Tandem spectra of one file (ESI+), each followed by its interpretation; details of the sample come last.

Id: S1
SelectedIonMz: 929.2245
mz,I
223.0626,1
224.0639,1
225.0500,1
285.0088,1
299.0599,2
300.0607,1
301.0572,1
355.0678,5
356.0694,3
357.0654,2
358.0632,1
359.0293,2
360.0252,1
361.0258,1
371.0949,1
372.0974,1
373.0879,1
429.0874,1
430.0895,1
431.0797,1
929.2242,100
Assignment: Likely siloxane background ion. Estimated probability 0.95. Retention time: 588 s.

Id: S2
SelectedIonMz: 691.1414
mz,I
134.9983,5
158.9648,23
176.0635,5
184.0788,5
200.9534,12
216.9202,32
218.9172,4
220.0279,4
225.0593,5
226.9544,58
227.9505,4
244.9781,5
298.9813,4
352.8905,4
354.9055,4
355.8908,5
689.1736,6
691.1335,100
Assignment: Likely inorganic or metal-containing ion. Estimated probability 0.80. Retention time: 548 s.

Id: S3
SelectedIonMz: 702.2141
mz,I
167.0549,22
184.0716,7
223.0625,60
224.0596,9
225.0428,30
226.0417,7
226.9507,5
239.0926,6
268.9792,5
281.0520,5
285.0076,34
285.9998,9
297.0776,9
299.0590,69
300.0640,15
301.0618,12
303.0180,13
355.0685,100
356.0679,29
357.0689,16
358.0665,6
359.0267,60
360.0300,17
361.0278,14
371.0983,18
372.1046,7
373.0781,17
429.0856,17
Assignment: Likely siloxane background ion. Estimated probability 0.95. Retention time: 517 s.

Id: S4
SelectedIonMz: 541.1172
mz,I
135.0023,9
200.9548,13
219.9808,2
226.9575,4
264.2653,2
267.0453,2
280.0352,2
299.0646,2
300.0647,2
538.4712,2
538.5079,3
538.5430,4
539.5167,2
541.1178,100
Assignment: Likely siloxane background ion. A better scan would help confirm this. Estimated probability 0.93. Retention time: 561 s.

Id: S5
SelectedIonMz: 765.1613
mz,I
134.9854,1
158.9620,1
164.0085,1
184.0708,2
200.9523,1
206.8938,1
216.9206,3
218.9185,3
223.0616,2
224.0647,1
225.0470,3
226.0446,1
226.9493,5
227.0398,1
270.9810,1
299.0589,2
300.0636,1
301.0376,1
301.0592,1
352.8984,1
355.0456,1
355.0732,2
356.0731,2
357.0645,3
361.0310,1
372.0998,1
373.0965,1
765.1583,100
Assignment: Likely siloxane background ion. A better scan would help confirm this. Estimated probability 0.84. Retention time: 575 s.

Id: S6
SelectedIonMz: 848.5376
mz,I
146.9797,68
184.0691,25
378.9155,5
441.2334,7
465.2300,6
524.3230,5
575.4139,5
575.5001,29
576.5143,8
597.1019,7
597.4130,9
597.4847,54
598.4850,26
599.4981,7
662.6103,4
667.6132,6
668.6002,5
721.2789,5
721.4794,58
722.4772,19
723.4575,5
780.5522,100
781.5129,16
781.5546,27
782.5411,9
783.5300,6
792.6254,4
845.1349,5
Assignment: Ion formula probably C45H80NNaO10P+. This ion alone may not settle the call. Retention time: 494 s.

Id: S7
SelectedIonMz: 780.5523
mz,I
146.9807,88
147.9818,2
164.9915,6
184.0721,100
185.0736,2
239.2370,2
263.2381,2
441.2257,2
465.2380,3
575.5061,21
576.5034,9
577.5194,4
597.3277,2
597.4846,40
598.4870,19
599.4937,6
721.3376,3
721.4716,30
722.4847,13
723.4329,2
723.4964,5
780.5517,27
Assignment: Ion formula probably C42H80NNaO8P+. Likely class: Glycerophospholipids. Estimated probability 0.62. Retention time: 522 s.

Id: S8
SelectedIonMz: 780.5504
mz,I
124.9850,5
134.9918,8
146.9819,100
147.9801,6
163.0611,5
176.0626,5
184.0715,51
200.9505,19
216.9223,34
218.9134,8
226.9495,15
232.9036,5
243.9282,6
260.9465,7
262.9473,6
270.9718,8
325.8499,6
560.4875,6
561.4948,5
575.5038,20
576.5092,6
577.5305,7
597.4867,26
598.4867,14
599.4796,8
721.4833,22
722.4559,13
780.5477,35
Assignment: Ion formula probably C44H79NO8P+. Much of the strong signal is not assigned to this ion. Retention time: 568 s.

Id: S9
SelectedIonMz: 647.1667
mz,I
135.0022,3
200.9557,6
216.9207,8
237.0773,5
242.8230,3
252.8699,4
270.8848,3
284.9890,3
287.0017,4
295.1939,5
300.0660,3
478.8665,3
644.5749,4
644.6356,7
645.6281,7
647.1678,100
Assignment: Likely siloxane background ion. A better scan would help confirm this. Estimated probability 0.83. Retention time: 529 s.

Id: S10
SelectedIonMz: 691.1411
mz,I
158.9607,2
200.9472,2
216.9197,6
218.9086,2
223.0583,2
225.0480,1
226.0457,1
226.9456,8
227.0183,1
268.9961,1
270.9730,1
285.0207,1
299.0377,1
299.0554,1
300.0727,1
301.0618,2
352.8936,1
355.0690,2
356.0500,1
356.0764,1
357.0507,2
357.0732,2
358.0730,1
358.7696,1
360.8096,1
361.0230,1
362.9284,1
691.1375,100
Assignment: Likely inorganic or metal-containing ion. A better scan would help confirm this. Estimated probability 0.78. Retention time: 548 s.

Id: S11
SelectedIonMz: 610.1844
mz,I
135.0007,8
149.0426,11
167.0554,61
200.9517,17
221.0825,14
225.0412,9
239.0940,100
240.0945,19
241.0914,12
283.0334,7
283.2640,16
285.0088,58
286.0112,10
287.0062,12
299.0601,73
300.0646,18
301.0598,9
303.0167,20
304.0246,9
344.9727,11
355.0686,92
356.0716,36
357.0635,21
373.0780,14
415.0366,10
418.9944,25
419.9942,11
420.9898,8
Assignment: Likely siloxane background ion. Estimated probability 0.95. Retention time: 591 s.

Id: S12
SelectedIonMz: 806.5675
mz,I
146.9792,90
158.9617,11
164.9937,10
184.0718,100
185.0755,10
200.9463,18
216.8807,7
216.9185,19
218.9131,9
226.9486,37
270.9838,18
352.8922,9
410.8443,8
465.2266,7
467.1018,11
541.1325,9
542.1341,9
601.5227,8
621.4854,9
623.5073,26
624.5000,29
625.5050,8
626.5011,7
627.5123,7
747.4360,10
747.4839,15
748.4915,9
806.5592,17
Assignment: Likely the lipid PC 38:6 (C46H80NO8P, [M+H]+). Retention time: 545 s.

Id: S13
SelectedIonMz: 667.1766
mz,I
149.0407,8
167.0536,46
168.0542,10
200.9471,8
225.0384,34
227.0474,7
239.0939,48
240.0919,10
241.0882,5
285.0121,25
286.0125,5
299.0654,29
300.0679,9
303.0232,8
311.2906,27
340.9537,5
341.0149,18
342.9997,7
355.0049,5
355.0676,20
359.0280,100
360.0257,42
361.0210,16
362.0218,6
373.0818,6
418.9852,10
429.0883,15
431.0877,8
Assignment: Likely siloxane background ion. Estimated probability 0.95. Retention time: 518 s.

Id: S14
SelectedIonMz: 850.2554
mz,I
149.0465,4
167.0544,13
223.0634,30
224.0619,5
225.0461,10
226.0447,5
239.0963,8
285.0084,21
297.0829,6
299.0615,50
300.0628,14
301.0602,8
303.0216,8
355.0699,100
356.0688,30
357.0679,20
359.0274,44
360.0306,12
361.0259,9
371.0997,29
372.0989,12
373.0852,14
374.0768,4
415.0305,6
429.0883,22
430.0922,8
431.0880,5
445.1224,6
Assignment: Likely siloxane background ion. Estimated probability 0.95. Retention time: 563 s.

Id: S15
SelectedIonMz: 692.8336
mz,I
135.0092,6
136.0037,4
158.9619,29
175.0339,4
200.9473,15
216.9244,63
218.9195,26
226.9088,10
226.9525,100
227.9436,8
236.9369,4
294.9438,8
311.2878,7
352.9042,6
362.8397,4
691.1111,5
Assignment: Likely inorganic or metal-containing ion. Estimated probability 0.80. Retention time: 585 s.

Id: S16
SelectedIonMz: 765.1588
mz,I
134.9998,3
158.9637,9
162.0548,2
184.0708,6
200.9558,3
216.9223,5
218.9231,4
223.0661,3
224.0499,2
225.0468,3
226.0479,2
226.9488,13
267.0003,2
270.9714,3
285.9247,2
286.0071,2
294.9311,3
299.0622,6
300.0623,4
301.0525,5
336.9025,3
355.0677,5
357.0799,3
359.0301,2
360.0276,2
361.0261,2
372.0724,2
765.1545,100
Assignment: Likely siloxane background ion. A better scan would help confirm this. Estimated probability 0.93. Retention time: 574 s.

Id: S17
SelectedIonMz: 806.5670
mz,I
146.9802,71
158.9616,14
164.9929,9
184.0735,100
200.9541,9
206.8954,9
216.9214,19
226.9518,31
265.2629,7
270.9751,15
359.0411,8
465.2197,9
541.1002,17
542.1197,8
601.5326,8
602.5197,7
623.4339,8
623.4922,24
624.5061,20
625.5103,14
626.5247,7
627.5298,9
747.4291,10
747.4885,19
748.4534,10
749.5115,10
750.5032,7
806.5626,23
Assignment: Neutral losses: C3H9N to 747.4885. Likely formula C46H80NO8P ([M+H]+, ion C46H81NO8P+). Retention time: 544 s.

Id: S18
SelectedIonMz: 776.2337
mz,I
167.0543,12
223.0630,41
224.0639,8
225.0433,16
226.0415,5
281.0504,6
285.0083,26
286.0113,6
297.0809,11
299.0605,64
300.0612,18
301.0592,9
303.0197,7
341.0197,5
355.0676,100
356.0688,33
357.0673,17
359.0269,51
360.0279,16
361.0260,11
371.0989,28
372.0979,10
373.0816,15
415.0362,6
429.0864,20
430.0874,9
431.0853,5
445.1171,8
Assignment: Likely siloxane background ion. Estimated probability 0.95. Retention time: 539 s.

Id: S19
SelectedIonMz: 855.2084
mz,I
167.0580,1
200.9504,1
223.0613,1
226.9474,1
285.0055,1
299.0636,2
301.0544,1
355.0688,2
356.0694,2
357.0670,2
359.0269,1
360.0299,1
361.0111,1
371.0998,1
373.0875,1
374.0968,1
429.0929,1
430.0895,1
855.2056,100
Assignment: Ion formula probably C42H40NaO18+. A better scan would help confirm this. Estimated probability 0.70. Retention time: 560 s.

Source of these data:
Source given for the study: animalia
Acquired on: maXis
Preparation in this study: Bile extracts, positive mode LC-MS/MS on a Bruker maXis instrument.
Material: bile
Method: positive mode LC-MS/MS, maXis
Dataset: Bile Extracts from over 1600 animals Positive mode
